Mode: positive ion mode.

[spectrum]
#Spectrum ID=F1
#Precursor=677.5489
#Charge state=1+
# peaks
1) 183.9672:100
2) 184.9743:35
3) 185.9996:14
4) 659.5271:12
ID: Likely inorganic or metal-containing ion. Confidence 0.80. RT 44.9 min.

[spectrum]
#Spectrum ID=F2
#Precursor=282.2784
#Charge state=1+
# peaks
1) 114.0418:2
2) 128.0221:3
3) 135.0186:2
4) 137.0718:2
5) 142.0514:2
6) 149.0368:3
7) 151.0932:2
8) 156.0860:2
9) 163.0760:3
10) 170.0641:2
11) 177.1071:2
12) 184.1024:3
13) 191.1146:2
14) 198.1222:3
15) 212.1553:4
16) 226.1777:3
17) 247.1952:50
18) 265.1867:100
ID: Best ion formula, uncertain: C18H36NO+. Much of the strong signal is not assigned to this ion. RT 45.0 min.

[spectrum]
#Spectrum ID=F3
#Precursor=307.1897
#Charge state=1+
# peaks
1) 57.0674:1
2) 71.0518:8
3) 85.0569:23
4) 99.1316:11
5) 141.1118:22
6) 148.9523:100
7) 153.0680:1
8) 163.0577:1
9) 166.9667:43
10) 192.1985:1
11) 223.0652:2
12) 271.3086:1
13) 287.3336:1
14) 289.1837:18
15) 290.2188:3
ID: The ion is C18H27O4+. A better scan would help confirm this. Much of the strong signal is not assigned to this ion. RT 45.1 min.

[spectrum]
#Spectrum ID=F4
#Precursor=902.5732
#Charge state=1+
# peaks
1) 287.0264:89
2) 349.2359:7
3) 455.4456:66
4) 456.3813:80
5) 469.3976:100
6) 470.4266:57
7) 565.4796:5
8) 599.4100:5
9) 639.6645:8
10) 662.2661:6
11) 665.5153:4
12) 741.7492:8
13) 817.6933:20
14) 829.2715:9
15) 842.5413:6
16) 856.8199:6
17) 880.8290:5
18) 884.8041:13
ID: Best ion formula, uncertain: C47H85NO13P+. This ion alone may not settle the call. Confidence 0.68. RT 45.2 min.
Fragment ions: m/z 565.4796 C35H65O5+; m/z 456.3813 C30H50NO2+; m/z 455.4456 C29H59O3+; m/z 349.2359 C21H33O4+

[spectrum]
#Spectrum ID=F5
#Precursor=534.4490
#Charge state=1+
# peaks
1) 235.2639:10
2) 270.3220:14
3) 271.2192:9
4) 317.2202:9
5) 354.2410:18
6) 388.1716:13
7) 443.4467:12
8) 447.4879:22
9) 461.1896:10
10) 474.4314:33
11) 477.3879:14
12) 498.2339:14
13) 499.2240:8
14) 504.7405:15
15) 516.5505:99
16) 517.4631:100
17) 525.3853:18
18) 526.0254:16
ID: Best ion formula, uncertain: C33H60NO4+. A better scan would help confirm this. Much of the strong signal is not assigned to this ion. RT 45.2 min.

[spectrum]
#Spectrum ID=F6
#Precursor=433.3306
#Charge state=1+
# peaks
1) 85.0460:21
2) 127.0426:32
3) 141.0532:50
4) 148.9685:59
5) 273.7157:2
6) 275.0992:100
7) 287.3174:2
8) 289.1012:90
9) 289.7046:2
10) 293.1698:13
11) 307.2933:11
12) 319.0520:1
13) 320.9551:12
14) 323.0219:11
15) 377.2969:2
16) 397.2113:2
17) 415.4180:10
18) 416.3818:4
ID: Best ion formula, uncertain: C27H45O4+. A better scan would help confirm this. Much of the strong signal is not assigned to this ion. RT 45.3 min.

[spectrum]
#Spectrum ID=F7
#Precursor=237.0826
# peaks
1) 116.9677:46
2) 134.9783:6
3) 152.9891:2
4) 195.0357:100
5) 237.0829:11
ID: Likely calcium adduct ion: CaC8H21O3S+. Confidence 0.93. RT 45.3 min.

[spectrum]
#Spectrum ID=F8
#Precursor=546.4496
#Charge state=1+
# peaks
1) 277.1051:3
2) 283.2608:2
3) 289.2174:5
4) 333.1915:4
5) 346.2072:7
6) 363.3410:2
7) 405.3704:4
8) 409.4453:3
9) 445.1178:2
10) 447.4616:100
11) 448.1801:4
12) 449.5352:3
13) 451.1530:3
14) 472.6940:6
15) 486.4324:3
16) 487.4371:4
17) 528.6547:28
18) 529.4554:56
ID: Best ion formula, uncertain: C34H60NO4+. A better scan would help confirm this. Much of the strong signal is not assigned to this ion. RT 45.4 min.

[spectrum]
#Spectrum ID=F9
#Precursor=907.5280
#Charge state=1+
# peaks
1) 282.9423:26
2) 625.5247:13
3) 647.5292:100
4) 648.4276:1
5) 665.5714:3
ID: C47H81NaO13P+; most likely C47H81O13P as [M+Na]+. No structure assigned. A better scan would help confirm this. Confidence 0.91. RT 45.4 min.

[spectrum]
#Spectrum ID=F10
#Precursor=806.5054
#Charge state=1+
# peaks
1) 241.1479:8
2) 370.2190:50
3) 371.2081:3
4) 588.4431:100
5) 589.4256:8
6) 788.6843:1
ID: C48H69N3NaO6+; most likely C48H69N3O6 as [M+Na]+. No structure assigned. A better scan would help confirm this. Confidence 0.75. RT 45.5 min.
Chance of each structure for C48H69N3O6 [M+Na]+: Irganox 3114, CC(C)(C)c1cc(Cn2c(=O)n(Cc3cc(C(C)(C)C)c(O)c(C(C)(C)C)c3)c(=O)n(Cc3cc(C(C)(C)C)c(O)c(C(C)(C)C)c3)c2=O)cc(C(C)(C)C)c1O (0.30); none of these (0.70)
Fragment ions: m/z 589.4256 C39H57O4+; m/z 370.2190 C17H33NNaO6+

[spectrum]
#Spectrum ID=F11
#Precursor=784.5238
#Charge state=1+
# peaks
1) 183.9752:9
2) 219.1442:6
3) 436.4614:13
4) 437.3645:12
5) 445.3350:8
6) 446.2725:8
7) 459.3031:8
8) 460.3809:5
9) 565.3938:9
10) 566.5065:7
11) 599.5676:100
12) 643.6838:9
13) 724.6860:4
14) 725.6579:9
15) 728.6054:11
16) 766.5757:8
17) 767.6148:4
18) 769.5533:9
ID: Best ion formula, uncertain: C48H70N3O6+. This ion alone may not settle the call. Much of the strong signal is not assigned to this ion. RT 45.6 min.

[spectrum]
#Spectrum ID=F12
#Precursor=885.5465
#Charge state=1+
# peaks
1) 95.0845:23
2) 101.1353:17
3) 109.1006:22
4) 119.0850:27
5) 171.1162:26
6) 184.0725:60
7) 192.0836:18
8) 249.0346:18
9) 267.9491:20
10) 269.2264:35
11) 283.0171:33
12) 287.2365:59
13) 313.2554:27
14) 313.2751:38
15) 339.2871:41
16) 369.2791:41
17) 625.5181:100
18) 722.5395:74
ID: Low-mass fragments fit 171.1162 C13H15+, 119.0850 C9H11+, 109.1006 C8H13+. RT 45.6 min.

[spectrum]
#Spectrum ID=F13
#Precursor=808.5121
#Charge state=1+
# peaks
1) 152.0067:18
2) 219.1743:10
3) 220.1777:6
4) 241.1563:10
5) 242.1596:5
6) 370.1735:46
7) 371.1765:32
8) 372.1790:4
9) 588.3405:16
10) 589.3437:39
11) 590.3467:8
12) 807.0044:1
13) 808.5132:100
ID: Best ion formula, uncertain: C48H69N3NaO6+. What was isolated is the M+2 isotope of that ion. Confidence 0.64. RT 45.6 min.

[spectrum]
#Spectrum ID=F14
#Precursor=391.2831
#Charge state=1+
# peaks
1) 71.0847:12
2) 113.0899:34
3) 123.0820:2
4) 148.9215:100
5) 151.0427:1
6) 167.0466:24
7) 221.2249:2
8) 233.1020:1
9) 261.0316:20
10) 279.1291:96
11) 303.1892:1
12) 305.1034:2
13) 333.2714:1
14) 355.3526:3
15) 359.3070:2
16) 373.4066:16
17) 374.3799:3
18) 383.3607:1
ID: Best ion formula, uncertain: C24H39O4+. Much of the strong signal is not assigned to this ion. RT 45.8 min.

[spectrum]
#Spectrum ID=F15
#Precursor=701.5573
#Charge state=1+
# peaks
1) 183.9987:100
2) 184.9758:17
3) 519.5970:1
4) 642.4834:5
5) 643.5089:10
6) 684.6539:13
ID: Best ion formula, uncertain: C39H78N2O6P+. A better scan would help confirm this. RT 46.2 min.

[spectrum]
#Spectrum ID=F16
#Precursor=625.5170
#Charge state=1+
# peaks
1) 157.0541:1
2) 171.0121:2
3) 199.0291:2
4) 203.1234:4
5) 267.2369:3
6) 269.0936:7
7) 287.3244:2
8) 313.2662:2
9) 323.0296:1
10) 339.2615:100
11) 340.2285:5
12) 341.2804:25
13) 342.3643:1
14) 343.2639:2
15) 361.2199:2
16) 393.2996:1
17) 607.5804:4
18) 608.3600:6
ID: The ion is C41H69O4+. A better scan would help confirm this. Much of the strong signal is not assigned to this ion. RT 46.2 min.

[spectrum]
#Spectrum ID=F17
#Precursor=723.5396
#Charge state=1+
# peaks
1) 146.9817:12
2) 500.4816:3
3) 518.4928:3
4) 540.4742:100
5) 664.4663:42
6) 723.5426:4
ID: Tentatively the lipid SM 34:2;O2 (C39H77N2O6P, [M+Na]+). Confidence 0.55. RT 46.3 min.
Fragment ions: m/z 723.5426 precursor; m/z 664.4663 C36H68NNaO6P+ (loss of C3H9N); m/z 540.4742 C34H63NNaO2+ (loss of C5H14NO4P); m/z 146.9817 C2H5NaO4P+

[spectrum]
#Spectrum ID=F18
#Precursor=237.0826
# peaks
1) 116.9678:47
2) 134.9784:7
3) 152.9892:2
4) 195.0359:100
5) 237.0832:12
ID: Likely calcium adduct ion: CaC8H21O3S+. Confidence 0.93. RT 46.3 min.

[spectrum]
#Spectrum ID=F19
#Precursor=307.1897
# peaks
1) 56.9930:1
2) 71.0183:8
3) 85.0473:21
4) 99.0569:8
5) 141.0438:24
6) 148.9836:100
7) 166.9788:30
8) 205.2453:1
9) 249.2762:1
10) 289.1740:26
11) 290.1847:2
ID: The ion is C18H27O4+. A better scan would help confirm this. Much of the strong signal is not assigned to this ion. RT 46.4 min.

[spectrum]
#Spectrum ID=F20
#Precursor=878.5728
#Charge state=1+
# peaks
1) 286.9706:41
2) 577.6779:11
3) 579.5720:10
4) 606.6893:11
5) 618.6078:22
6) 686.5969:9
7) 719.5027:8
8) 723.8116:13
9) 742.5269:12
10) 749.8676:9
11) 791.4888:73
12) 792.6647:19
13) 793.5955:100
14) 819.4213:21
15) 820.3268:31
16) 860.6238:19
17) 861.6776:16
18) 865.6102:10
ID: Best ion formula, uncertain: C45H85NO13P+. This ion alone may not settle the call. RT 46.4 min.

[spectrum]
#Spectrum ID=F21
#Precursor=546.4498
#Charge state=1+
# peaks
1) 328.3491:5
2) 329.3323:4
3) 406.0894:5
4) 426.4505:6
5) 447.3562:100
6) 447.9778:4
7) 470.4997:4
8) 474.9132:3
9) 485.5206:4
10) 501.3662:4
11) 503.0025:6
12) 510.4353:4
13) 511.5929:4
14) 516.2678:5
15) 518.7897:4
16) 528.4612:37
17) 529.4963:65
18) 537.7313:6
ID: Best ion formula, uncertain: C34H60NO4+. Much of the strong signal is not assigned to this ion. RT 46.4 min.

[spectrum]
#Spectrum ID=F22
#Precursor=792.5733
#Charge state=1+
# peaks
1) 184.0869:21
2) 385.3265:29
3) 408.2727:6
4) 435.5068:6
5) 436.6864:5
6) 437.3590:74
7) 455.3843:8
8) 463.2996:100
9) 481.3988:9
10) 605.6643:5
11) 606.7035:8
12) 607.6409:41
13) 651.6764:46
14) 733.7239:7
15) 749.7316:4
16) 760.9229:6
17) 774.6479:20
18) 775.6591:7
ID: Best ion formula, uncertain: C42H83NO10P+. RT 46.8 min.

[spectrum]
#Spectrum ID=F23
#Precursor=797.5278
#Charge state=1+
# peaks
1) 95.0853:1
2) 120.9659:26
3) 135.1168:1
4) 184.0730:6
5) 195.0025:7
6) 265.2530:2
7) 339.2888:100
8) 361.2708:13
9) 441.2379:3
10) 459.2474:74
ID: Best ion formula, uncertain: C42H79NaO10P+. RT 46.8 min.
Fragment ions: m/z 459.2474 C21H41NaO7P+; m/z 361.2708 C21H38NaO3+; m/z 339.2888 C21H39O3+; m/z 195.0025 C3H9NaO6P+

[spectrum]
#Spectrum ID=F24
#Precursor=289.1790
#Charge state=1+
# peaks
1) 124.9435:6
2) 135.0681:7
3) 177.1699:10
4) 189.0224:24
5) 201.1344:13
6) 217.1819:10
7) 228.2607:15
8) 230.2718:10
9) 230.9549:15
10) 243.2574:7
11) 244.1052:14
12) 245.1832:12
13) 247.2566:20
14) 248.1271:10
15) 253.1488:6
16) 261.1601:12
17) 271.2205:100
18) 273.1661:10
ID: Best ion formula, uncertain: C18H25O3+. A better scan would help confirm this. Much of the strong signal is not assigned to this ion. RT 46.9 min.

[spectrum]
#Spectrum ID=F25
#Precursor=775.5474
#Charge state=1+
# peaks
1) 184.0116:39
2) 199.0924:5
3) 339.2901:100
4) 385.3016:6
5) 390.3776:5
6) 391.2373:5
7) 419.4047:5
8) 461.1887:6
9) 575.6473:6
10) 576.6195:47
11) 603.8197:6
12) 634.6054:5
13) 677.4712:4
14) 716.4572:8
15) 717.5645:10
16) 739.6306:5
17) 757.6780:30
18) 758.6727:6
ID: C42H80O10P+; most likely C42H79O10P as [M+H]+. No structure assigned. Confidence 0.74. RT 46.9 min.
Fragment ions: m/z 339.2901 C21H39O3+

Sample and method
Sample origin: Homo sapiens
Mass spectrometer: LTQ Orbitrap Velos
This injection: material: Calu-3 2B4 cells; method: lipidomics, positive mode; time: 3 hours; treatment: MERS-CoV delta16 mutant infection
Title: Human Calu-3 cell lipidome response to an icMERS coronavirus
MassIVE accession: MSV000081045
